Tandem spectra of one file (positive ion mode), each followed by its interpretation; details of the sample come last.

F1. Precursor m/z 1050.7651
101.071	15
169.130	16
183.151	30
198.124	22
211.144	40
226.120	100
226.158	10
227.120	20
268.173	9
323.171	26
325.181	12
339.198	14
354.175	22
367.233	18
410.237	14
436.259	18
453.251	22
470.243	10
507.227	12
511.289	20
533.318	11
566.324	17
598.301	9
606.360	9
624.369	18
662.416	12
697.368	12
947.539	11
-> Fragments with one fitting formula: 101.071 C4H9N2O+. No formula scored well. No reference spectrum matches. Observed at 5.1 min.

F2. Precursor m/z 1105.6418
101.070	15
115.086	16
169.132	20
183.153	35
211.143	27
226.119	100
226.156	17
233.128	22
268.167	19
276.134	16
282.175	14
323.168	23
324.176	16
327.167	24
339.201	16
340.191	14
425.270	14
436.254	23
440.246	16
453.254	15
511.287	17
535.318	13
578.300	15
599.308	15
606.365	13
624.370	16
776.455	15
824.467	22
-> Fragments with one fitting formula: 115.086 C5H11N2O+, 101.070 C4H9N2O+. No formula scored well. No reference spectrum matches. Observed at 5.4 min.

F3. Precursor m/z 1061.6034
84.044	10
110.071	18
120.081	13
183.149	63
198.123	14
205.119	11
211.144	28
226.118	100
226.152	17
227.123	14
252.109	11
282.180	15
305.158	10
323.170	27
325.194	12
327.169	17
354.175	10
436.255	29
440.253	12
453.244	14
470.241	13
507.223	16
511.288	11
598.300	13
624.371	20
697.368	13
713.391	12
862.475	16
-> Fragments with one fitting formula: 120.081 C8H10N+, 110.071 C5H8N3+, 84.044 C4H6NO+. Commonly read as 110.071 (histidine immonium), though other structures fit. No formula scored well. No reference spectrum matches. Observed at 5.1 min.

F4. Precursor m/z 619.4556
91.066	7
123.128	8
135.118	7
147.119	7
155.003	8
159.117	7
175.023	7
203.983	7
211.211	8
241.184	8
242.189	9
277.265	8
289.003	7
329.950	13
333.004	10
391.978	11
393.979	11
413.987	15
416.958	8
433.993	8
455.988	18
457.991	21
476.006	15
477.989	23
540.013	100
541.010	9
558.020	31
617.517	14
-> Fragments with one fitting formula: 159.117 C12H15+, 135.118 C10H15+. No formula scored well. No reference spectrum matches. Observed at 11.0 min.

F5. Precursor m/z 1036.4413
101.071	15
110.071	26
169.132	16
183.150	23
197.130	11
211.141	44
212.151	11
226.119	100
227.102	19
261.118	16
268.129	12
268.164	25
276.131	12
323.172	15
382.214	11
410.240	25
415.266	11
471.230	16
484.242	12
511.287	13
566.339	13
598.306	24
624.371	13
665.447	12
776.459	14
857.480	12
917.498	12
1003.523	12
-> Fragments with one fitting formula: 110.071 C5H8N3+, 101.071 C4H9N2O+. Commonly read as 110.071 (histidine immonium), though other structures fit. No formula scored well. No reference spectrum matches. Observed at 5.3 min.

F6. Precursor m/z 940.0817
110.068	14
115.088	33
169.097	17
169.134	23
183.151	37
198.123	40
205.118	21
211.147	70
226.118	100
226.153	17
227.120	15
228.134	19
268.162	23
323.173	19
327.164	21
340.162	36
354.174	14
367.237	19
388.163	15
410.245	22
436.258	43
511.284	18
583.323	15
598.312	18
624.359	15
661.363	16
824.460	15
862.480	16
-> Fragments with one fitting formula: 169.134 C9H17N2O+. No formula scored well. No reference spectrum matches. Observed at 5.3 min.

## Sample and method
Sample origin: Homo sapiens
Acquired on: maXis
Run details: clinical group: healthy; extract: methanol-water (4:1); material: breast milk; method: positive ESI, C18 RP-UPLC, maXis Impact, 5 uL injection
Tags: breast milk, GNPS, SEED CMI
Repository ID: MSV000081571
